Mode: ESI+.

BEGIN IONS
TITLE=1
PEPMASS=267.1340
72.082 63 C4H10N+
84.046 56
84.081 141 C5H10N+
86.097 98 C5H12N+
103.054 51 C8H7+
110.072 178
113.069 49
116.070 74 C5H10NO2+
120.045 88 C7H6NO+
120.081 999 C8H10N+
121.041 68 C6H5N2O+
121.087 127
122.073 68
123.080 111 C8H11O+
129.102 103 C6H13N2O+
130.089 75
136.039 55 C7H6NO2+
136.074 92
146.062 58 C9H8NO+
147.113 116 C6H15N2O2+
175.119 70
253.155 61
END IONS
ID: Ion formula probably C13H19N2O4+. Confidence 0.56. tR 0.6 min.

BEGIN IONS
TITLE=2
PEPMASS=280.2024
70.064 61 C4H8N+
84.045 136 C4H6NO+
84.081 162 C5H10N+
86.097 120 C5H12N+
102.055 58 C4H8NO2+
103.054 84 C8H7+
110.071 201 C5H8N3+
113.065 56
120.081 479 C8H10N+
123.083 125
129.101 89 C6H13N2O+
130.066 68 C9H8N+
130.088 130 C6H12NO2+
132.011 51
147.113 52 C6H15N2O2+
151.124 568 C9H15N2+
175.119 85
177.141 50
219.187 193 C14H23N2+ loss of CH3NO2
235.181 999 C14H23N2O+ loss of CH3NO
236.184 208
280.202 595 precursor
END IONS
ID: Ion formula probably C15H26N3O2+. Confidence 0.63. tR 0.7 min.

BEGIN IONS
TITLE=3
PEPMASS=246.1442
84.044 97 C4H6NO+
84.083 276
85.043 150
86.099 258
87.057 96
98.026 151
103.055 90 C8H7+
110.024 566 C5H4NO2+
110.071 198 C5H8N3+
112.023 109
113.107 449 C6H13N2+
120.081 254 C8H10N+
129.102 118 C6H13N2O+
130.089 118
133.031 92
136.074 100
141.102 999 C7H13N2O+
142.106 127
147.114 96 C6H15N2O2+ loss of C4H5NO2
166.086 460 C9H12NO2+ loss of CH8N2O2
200.129 118
212.093 168
END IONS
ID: [M+H]+ of C10H19N3O4; a weak lead is Asn-Leu, CC(C)CC(NC(=O)C(N)CC(N)=O)C(=O)O or something close to it. Likely class: Carboxylic acids and derivatives. Confidence 0.53. tR 0.7 min.
Chance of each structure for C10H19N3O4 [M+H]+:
  Asn-Leu, CC(C)CC(NC(=O)C(N)CC(N)=O)C(=O)O 0.53
  none of these 0.47

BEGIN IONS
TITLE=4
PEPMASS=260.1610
83.061 360 C4H7N2+
84.045 999 C4H6NO+
84.081 130 C5H10N+
85.048 51
86.097 629 C5H12N+
97.063 74
102.056 63 C4H8NO2+
103.054 49 C8H7+
120.082 110 C8H10N+
129.068 62 C5H9N2O2+
129.101 64 C6H13N2O+
130.086 65 C6H12NO2+
132.102 396 C6H14NO2+
133.104 47
141.064 57
143.118 74 C7H15N2O+
158.092 65 C6H12N3O2+
175.117 80
196.144 122 C10H18N3O+ loss of CH2O2 + H2O
197.129 316 C10H17N2O2+ loss of CH5NO2
242.149 319 C11H20N3O3+ loss of H2O
243.134 52 C11H19N2O4+ loss of NH3
END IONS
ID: [M+H]+ of C11H21N3O4; a weak lead is Gln-Leu, CC(C)CC(NC(=O)C(N)CCC(N)=O)C(=O)O or something close to it. Confidence 0.53. tR 0.8 min.
Chance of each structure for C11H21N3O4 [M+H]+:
  Gln-Leu, CC(C)CC(NC(=O)C(N)CCC(N)=O)C(=O)O 0.53
  Gln-Ile, CCC(C)C(NC(=O)C(N)CCC(N)=O)C(=O)O 0.05
  none of these 0.42

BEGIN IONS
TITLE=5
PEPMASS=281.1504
70.065 85 C4H8N+
72.080 300 C4H10N+
84.047 71
84.081 204 C5H10N+
91.054 147 C7H7+
110.071 189
119.049 124 C8H7O+
120.081 198 C8H10N+
123.044 131 C7H7O2+
123.079 201 C8H11O+
129.101 149
130.082 75
136.076 999 C8H10NO+
141.105 82
144.082 108 C10H10N+
146.063 204
147.044 219 C9H7O2+
165.054 329 C9H9O3+
175.119 147
182.080 131 C9H12NO3+ loss of C5H9NO
188.072 97 C11H10NO2+ loss of C3H11NO2
235.178 78
END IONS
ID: Ion C14H21N2O4+, likely [M+H]+ of C14H20N2O4; structure open. Confidence 0.93. tR 0.8 min.
Chance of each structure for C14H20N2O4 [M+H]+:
  Val-Tyr, CC(C)C(N)C(=O)NC(Cc1ccc(O)cc1)C(=O)O 0.30
  CCCC(N)C(=O)NC(Cc1ccc(O)cc1)C(=O)O 0.04
  none of these 0.66

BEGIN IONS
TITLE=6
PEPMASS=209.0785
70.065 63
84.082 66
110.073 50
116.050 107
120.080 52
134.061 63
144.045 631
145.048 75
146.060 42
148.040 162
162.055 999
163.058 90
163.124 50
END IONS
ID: Fragments with one fitting formula: 116.050 C8H6N+, 70.065 C4H8N+. tR 1.0 min.

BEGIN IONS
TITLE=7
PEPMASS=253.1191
84.081 73 C5H10N+
91.055 61 C7H7+
103.055 40 C8H7+
116.069 42
120.081 999 C8H10N+
121.085 108
123.081 49 C8H11O+
129.103 74 C6H13N2O+
132.080 43 C9H10N+
136.078 41
144.081 41 C10H10N+
148.111 49
166.085 108 C9H12NO2+ loss of C3H5NO2
179.105 47
207.114 40 C11H15N2O2+ loss of CH2O2
END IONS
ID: [M+H]+ of C12H16N2O4; a weak lead is Ser-phe, NC(CO)C(=O)NC(Cc1ccccc1)C(=O)O or something close to it. Confidence 0.65. tR 1.0 min.
Chance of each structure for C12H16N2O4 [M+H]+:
  Ser-phe, NC(CO)C(=O)NC(Cc1ccccc1)C(=O)O 0.33
  H-Phe-Ser-OH, NC(Cc1ccccc1)C(=O)NC(CO)C(=O)O 0.03
  none of these 0.64

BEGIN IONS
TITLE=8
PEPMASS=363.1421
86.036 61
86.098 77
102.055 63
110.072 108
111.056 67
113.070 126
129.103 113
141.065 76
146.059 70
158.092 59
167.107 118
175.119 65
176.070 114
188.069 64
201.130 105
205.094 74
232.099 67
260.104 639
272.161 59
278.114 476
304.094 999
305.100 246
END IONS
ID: Tentative formulas, best first: C15H19N6O5+, score 0.10. Fragments with one fitting formula: 111.056 C5H7N2O+, 102.055 C4H8NO2+, 86.098 C5H12N+. tR 1.3 min.

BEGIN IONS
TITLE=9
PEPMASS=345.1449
86.097 92 C5H12N+
91.056 63 C7H7+
105.057 44
107.051 53
110.071 44
115.088 68 C5H11N2O+
119.049 189 C8H7O+
120.082 45 C8H10N+
121.067 81 C8H9O+
123.080 62 C8H11O+
132.046 123 C8H6NO+
133.066 45 C9H9O+
136.076 999 C8H10NO+
137.074 54
150.057 59
162.054 43 C9H8NO2+
165.055 51 C9H9O3+
231.075 75 C12H11N2O3+
242.092 43
257.101 79
285.101 432
286.100 121
END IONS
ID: [M+H]+ of C18H20N2O5; probably Tyr-Tyr, NC(Cc1ccc(O)cc1)C(=O)NC(Cc1ccc(O)cc1)C(=O)O or a near isomer. Confidence 0.71. tR 1.7 min.
Chance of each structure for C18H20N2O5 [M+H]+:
  Tyr-Tyr, NC(Cc1ccc(O)cc1)C(=O)NC(Cc1ccc(O)cc1)C(=O)O 0.71
  none of these 0.29

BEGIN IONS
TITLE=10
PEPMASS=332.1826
70.067 74
74.060 127 C3H8NO+
84.045 411 C4H6NO+
86.098 270
102.056 788 C4H8NO2+
110.071 71 C5H8N3+
112.073 101
130.087 999 C6H12NO2+
132.101 595 C6H14NO2+
136.077 228 C8H10NO+
155.083 409 C7H11N2O2+
156.079 83
157.097 102 C7H13N2O2+
159.078 83 C6H11N2O3+
173.092 519 C7H13N2O3+
175.109 227 C7H15N2O3+
187.145 78 C9H19N2O2+
197.129 182 C10H17N2O2+
201.086 76 C8H13N2O4+
215.141 81 C10H19N2O3+
233.152 125 C10H21N2O4+ loss of C4H5NO2
243.134 140 C11H19N2O4+ loss of C3H7NO2
END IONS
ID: Ion C14H26N3O6+, likely [M+H]+ of C14H25N3O6; structure open. Confidence 0.84. tR 1.8 min.

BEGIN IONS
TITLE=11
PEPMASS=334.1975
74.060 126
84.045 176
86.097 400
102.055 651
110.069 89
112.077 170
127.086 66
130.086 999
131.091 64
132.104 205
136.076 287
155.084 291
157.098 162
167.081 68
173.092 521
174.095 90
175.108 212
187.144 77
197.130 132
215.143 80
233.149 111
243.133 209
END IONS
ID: Tentative formulas, best first: C14H28N3O6+, score 0.14. Neutral losses: C3H9NO2 to 243.133. Fragments with one fitting formula: 102.055 C4H8NO2+, 86.097 C5H12N+, 84.045 C4H6NO+, 74.060 C3H8NO+. Possible markers: 86.097 (leucine or isoleucine immonium), 84.045 (glutamate or glutamine fragment). tR 1.8 min.

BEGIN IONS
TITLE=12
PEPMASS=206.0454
103.054 97 C8H7+
120.083 126
130.032 52
132.045 999 C8H6NO+ loss of C2H2O3
133.060 55
134.059 71
144.044 88 C9H6NO+ loss of CH2O3
148.040 339 C8H6NO2+ loss of C2H2O2
149.059 74
160.040 632 C9H6NO2+ loss of CH2O2
162.056 288 C9H8NO2+ loss of CO2
178.050 914 C9H8NO3+ loss of CO
179.054 139
END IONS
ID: [M+H]+ of C10H7NO4, probably xanthurenic acid, O=C(O)c1cc(O)c2cccc(O)c2n1. Confidence 0.72. tR 1.8 min.
Chance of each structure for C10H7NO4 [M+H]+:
  xanthurenic acid, O=C(O)c1cc(O)c2cccc(O)c2n1 0.72
  none of these 0.28

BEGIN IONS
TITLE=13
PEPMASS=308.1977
84.082 101 C5H10N+
86.098 69
120.082 63 C8H10N+
121.029 45 C7H5O2+
128.108 56 C7H14NO+
130.088 46 C6H12NO2+
136.077 66 C8H10NO+
137.108 820 C8H13N2+
138.111 74
140.082 42 C6H10N3O+
156.080 51 C11H10N+
167.094 44
220.184 78
221.126 45
221.165 275 C13H21N2O+ loss of C3H5NO2
222.167 62
246.198 54 C15H24N3+ loss of CH2O3
262.192 147 C15H24N3O+ loss of CH2O2
264.208 587 C15H26N3O+ loss of CO2
265.209 48
266.188 288 C14H24N3O2+ loss of C2H2O
308.198 999 precursor
END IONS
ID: Ion C16H26N3O3+, likely [M+H]+ of C16H25N3O3; structure open. A better scan would help confirm this. Confidence 0.72. tR 2.0 min.

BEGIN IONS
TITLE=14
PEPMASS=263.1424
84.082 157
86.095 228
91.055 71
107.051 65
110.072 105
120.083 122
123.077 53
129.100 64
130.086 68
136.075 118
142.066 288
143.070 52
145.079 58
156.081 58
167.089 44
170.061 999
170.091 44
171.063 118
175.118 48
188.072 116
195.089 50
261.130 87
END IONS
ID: Fragments with one fitting formula: 142.066 C10H8N+, 91.055 C7H7+, 86.095 C5H12N+, 84.082 C5H10N+. Possible markers: 86.095 (leucine or isoleucine immonium), 84.082 (lysine or pipecolate immonium). tR 2.1 min.

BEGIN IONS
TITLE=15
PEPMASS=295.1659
84.045 96 C4H6NO+
84.081 117 C5H10N+
86.097 999 C5H12N+
91.056 78
110.073 60
119.050 162 C8H7O+
120.081 574 C8H10N+
121.086 77
123.044 252 C7H7O2+
129.103 86 C6H13N2O+
130.086 148 C6H12NO2+
131.050 60 C9H7O+
136.076 644 C8H10NO+
137.080 65
147.049 71
162.054 77 C9H8NO2+
165.053 368
166.087 108 C9H12NO2+
175.125 60 C11H15N2+
182.082 136 C9H12NO3+
237.112 121 C13H17O4+ loss of C2H6N2
251.138 90 C13H19N2O3+ loss of C2H4O
END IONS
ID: [M+H]+ of C15H22N2O4; a weak lead is H-Leu-Tyr-OH, CC(C)CC(N)C(=O)NC(Cc1ccc(O)cc1)C(=O)O or something close to it. Likely class: Carboxylic acids and derivatives. Confidence 0.54. tR 2.2 min.
Chance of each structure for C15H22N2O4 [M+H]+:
  H-Leu-Tyr-OH, CC(C)CC(N)C(=O)NC(Cc1ccc(O)cc1)C(=O)O 0.54
  Ile-Tyr, CCC(C)C(N)C(=O)NC(Cc1ccc(O)cc1)C(=O)O 0.09
  none of these 0.37

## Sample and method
Source: Mus musculus
MS platform: maXis
Study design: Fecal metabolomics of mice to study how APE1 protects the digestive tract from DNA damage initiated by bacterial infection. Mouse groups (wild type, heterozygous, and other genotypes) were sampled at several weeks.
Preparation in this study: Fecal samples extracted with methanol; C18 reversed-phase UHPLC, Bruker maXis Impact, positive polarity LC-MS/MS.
Sample metadata: extract: methanol; material: feces; method: C18 RP-UHPLC, positive mode, maXis Impact
Data set: SEED Mouse Fecal
Keywords: mouse, fecal, SEED
